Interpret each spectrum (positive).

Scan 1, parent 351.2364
57.0697(27.6) C4H9+, 59.0490(14.0) C3H7O+, 71.0853(25.2) C5H11+, 85.1009(22.0) C6H13+, 87.0437(41.8) C4H7O2+, 89.0594(65.4) C4H9O2+, 101.0593(100.0) C5H9O2+, 107.0700(5.4) C4H11O3+, 115.0748(7.3) C6H11O2+, 133.0855(27.8) C6H13O3+, 151.0961(29.1) C6H15O4+, 195.1219(9.7) C8H19O5+, 227.2000(85.0) C14H27O2+, 228.2033(20.2)
Interpretation: Likely formula C17H34O7 ([M+H]+, ion C17H35O7+). Confidence 0.88. tR 1547 s.

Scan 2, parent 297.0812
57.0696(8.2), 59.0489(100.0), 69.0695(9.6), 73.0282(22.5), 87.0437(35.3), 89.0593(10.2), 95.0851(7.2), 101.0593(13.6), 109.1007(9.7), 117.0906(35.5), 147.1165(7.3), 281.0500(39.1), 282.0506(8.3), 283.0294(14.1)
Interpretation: By mass alone: 101.0593 C5H9O2+, 95.0851 C7H11+, 89.0593 C4H9O2+, 87.0437 C4H7O2+, 73.0282 C3H5O2+, 69.0695 C5H9+, 59.0489 C3H7O+, 57.0696 C4H9+. tR 1548 s.

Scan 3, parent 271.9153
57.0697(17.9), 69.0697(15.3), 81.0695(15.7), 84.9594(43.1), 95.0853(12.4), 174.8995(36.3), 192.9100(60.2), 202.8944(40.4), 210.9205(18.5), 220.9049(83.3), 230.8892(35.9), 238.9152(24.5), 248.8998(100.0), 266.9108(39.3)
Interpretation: By mass alone: 69.0697 C5H9+, 57.0697 C4H9+. tR 1551 s.

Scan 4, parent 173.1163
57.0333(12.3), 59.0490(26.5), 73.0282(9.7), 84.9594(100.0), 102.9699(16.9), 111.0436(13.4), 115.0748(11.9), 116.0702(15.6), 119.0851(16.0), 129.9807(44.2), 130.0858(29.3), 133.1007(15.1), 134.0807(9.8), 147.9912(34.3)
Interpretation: Ion formula probably C9H17O3+. Some main peaks are unassigned, so the spectrum may be mixed. tR 1552 s.

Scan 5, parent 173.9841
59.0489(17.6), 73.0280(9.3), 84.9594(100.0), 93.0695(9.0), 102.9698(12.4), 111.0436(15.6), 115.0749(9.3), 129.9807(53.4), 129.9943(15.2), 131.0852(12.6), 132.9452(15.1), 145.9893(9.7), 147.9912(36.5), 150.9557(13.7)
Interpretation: Mass differences fit CO2 to 129.9943. tR 1553 s.

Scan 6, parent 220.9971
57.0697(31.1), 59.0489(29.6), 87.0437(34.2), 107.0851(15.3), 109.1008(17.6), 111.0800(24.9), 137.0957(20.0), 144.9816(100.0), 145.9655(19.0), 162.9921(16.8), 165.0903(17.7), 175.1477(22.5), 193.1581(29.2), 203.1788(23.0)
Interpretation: Mass differences fit C2H5NO2 to 145.9655. tR 1553 s.

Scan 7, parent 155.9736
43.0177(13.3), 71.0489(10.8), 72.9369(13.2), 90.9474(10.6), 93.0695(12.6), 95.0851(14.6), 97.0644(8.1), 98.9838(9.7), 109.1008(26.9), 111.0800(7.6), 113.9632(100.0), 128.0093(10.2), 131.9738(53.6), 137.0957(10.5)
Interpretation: Reads as iron adduct ion (FeC4H6NO2+). Confidence 0.97. tR 1553 s.

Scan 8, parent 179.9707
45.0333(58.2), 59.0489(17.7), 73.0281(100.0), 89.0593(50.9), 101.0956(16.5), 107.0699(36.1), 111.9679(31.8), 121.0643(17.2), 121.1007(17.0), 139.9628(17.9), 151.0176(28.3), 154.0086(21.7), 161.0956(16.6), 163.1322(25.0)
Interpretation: No confident match or formula. tR 1553 s.

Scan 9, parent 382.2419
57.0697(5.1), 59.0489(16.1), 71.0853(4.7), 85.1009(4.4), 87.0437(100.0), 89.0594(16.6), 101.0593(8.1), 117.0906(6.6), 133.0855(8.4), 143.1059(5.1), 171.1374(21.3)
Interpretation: Formula candidates: C17H36NO8+ 0.68. Top candidate: [M+NH4]+ of C17H32O8. Assuming C17H36NO8+: main product ions: 171.1374 C10H19O2+, 143.1059 C8H15O2+, 133.0855 C6H13O3+, 117.0906 C6H13O2+, 101.0593 C5H9O2+, 89.0594 C4H9O2+, 87.0437 C4H7O2+, 85.1009 C6H13+, 71.0853 C5H11+, 59.0489 C3H7O+, 57.0697 C4H9+. tR 1554 s.

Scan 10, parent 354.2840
57.0333(5.0) C3H5O+, 59.0489(61.7) C3H7O+, 73.0281(8.7) C3H5O2+, 87.0437(100.0) C4H7O2+, 89.0593(12.3) C4H9O2+, 101.0594(8.9) C5H9O2+, 117.0905(19.4) C6H13O2+, 133.0855(5.0) C6H13O3+, 143.1060(14.1) C8H15O2+
Interpretation: Likely formula C17H36O6 ([M+NH4]+, ion C17H40NO6+). Confidence 0.82. tR 1554 s.
Chance of each structure for C17H36O6 [M+NH4]+: CCOCC(C)OCC(C)OCC(C)OCC(C)OCC(C)O (10%) | CCOC(C)COC(C)COC(C)COC(C)COC(C)CO (4%) | something else (86%)

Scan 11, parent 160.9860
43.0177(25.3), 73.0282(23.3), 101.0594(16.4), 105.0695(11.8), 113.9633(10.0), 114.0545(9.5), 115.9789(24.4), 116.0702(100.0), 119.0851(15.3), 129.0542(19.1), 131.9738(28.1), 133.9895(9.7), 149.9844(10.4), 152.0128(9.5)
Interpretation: Not annotated. tR 1554 s.

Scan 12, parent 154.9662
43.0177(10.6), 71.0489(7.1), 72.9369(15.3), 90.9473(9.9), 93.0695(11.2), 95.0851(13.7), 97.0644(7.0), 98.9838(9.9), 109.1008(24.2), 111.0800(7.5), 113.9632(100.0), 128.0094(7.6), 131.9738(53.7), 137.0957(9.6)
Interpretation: Reads as iron adduct ion (FeC4H5NO2+). Confidence 0.97. tR 1555 s.

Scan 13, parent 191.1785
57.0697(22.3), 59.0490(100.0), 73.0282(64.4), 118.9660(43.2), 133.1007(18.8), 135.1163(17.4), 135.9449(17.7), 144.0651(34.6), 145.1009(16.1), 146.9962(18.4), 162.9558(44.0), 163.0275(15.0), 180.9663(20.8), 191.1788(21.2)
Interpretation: Ion formula probably C14H23+. The call may need more than this one scan. Some main peaks are unassigned, so the spectrum may be mixed. tR 1555 s.

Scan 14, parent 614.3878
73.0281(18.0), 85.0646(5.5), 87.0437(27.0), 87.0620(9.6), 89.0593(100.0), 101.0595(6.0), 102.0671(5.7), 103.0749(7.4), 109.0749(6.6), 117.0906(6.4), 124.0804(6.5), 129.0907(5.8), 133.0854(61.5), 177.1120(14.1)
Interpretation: Formula candidates: C32H56NO10+ 0.62. Top candidate: [M+NH4]+ of C32H52O10. Assuming C32H56NO10+: fragments: 177.1120 C8H17O4+, 133.0854 C6H13O3+, 129.0907 C7H13O2+, 117.0906 C6H13O2+, 103.0749 C5H11O2+, 101.0595 C5H9O2+, 89.0593 C4H9O2+, 87.0437 C4H7O2+, 85.0646 C5H9O+, 73.0281 C3H5O2+. tR 1555 s.

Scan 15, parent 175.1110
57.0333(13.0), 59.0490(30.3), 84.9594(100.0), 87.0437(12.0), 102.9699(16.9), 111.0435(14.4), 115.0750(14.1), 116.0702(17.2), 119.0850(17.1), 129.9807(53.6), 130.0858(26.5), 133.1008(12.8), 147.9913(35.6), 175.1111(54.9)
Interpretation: Ion formula probably C12H15O+. Another ion of the same compound would help confirm this. Some main peaks are unassigned, so the spectrum may be mixed. tR 1556 s.

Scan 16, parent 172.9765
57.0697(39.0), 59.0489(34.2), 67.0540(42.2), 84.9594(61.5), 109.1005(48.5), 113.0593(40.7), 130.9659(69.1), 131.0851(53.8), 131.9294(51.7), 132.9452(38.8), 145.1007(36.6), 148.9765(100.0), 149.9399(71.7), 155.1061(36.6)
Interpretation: Mass differences fit C2H2O to 130.9659. tR 1562 s.

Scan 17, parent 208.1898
57.0333(6.0) C3H5O+, 59.0489(23.1) C3H7O+, 73.0645(100.0) C4H9O+, 74.0679(11.1)
Interpretation: Likely formula C10H22O3 ([M+NH4]+, ion C10H26NO3+). Class: Organooxygen compounds. Confidence 0.89. tR 1562 s.

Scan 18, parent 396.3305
57.0697(8.7) C4H9+, 59.0489(10.1) C3H7O+, 69.0697(5.0) C5H9+, 71.0852(10.3) C5H11+, 85.1008(8.7) C6H13+, 87.0437(30.8) C4H7O2+, 89.0593(34.8) C4H9O2+, 101.0593(100.0) C5H9O2+, 133.0854(16.9) C6H13O3+, 195.1220(4.2) C8H19O5+, 239.1482(4.5) C10H23O6+
Interpretation: Likely formula C20H42O6 ([M+NH4]+, ion C20H46NO6+). Confidence 0.87. tR 1563 s.
Chance of each structure for C20H42O6 [M+NH4]+: 2-[2-[2-[2-(2-decoxyethoxy)ethoxy]ethoxy]ethoxy]ethanol, CCCCCCCCCCOCCOCCOCCOCCOCCO (21%) | CCCCCCCCC(C)OCCOCCOCCOCCOCCO (6%) | CCCCCCC(C)CCOCCOCCOCCOCCOCCO (3%) | something else (70%)

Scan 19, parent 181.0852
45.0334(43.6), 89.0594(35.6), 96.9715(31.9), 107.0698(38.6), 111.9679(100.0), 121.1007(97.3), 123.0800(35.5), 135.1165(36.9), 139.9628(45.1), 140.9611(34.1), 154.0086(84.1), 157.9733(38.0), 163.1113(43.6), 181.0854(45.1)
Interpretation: Likely formula C10H12O3 ([M+H]+, ion C10H13O3+). tR 1563 s.

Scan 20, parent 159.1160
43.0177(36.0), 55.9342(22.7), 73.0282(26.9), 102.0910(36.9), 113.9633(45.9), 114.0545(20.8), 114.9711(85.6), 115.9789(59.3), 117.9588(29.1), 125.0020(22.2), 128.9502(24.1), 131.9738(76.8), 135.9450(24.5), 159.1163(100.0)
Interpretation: Ion formula probably C12H15+. May be an in-source fragment. Some main peaks are unassigned, so the spectrum may be mixed. tR 1563 s.

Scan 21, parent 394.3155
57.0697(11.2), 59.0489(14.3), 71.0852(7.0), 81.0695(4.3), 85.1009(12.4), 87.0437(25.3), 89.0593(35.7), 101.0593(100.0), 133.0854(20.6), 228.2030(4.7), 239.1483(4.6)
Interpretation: Formula candidates: C20H44NO6+ 0.38. By mass alone: 133.0854 C6H13O3+, 101.0593 C5H9O2+, 89.0593 C4H9O2+, 87.0437 C4H7O2+, 85.1009 C6H13+, 71.0852 C5H11+, 59.0489 C3H7O+, 57.0697 C4H9+. tR 1565 s.

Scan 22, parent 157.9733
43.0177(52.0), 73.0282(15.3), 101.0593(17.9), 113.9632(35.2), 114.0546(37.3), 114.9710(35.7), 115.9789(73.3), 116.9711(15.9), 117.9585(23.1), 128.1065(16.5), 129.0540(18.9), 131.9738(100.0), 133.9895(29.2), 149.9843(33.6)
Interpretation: No confident match or formula. tR 1565 s.

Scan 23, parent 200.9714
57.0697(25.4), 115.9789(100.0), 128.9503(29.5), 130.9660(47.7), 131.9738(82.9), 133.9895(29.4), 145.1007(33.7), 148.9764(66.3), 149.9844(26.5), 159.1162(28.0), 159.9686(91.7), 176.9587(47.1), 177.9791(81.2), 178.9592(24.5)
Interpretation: Likely inorganic or metal-containing ion. Confidence 0.80. tR 1565 s.

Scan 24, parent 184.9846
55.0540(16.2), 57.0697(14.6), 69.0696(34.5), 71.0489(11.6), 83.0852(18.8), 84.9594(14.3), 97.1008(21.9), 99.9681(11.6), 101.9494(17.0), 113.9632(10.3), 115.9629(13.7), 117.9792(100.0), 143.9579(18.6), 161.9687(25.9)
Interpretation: No confident match or formula. tR 1566 s.

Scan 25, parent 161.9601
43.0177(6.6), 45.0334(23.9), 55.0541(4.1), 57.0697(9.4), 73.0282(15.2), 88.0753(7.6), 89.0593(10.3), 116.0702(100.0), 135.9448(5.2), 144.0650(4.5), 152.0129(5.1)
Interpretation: Not annotated. tR 1566 s.

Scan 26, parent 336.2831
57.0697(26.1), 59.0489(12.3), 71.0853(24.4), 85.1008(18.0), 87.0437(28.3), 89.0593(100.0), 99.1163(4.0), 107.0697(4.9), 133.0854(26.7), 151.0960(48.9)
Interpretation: By mass alone: 133.0854 C6H13O3+, 89.0593 C4H9O2+, 87.0437 C4H7O2+, 85.1008 C6H13+, 71.0853 C5H11+, 59.0489 C3H7O+, 57.0697 C4H9+. tR 1567 s.

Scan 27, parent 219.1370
95.0488(41.6) C6H7O+, 95.0851(19.2) C7H11+, 105.0443(27.5), 105.0694(16.3) C8H9+, 107.0851(15.0) C8H11+, 109.1007(18.9) C8H13+, 119.0850(18.2) C9H11+, 121.1007(14.2) C9H13+, 141.0000(100.0), 145.1007(22.3) C11H13+, 159.1163(29.0) C12H15+, 161.1320(46.5) C12H17+, 201.1631(51.4), 219.1373(22.5) precursor
Interpretation: Likely formula C14H18O2 ([M+H]+, ion C14H19O2+). Confidence 0.77. tR 1567 s.

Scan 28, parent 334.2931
57.0697(47.2) C4H9+, 59.0490(6.6) C3H7O+, 71.0853(48.9) C5H11+, 73.0282(8.4) C3H5O2+, 85.1009(35.8) C6H13+, 87.0437(18.2) C4H7O2+, 89.0594(100.0), 107.0698(7.3) C4H11O3+, 133.0854(29.3), 151.0961(12.3) C6H15O4+, 195.1221(8.0), 227.1999(46.8), 228.2033(13.8)
Interpretation: Ion formula probably C18H40NO4+. Confidence 0.59. tR 1569 s.
Chance of each structure for C18H36O4 [M+NH4]+: 2-[2-(2-dodec-1-enoxyethoxy)ethoxy]ethanol, CCCCCCCCCCC=COCCOCCOCCO (25%) | something else (75%)

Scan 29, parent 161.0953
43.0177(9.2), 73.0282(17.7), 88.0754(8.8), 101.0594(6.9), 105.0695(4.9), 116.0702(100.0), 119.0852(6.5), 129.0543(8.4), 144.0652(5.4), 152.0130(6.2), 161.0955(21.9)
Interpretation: Ion formula C11H13O+; adduct and structure open. Another ion of the same compound would help confirm this. Some main peaks are unassigned, so the spectrum may be mixed. tR 1570 s.

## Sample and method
Source: Archangium primigenium
MS platform: Orbitrap Fusion
Method: Orbitrap Fusion
Title: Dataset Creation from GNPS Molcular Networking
Tags: Archangium
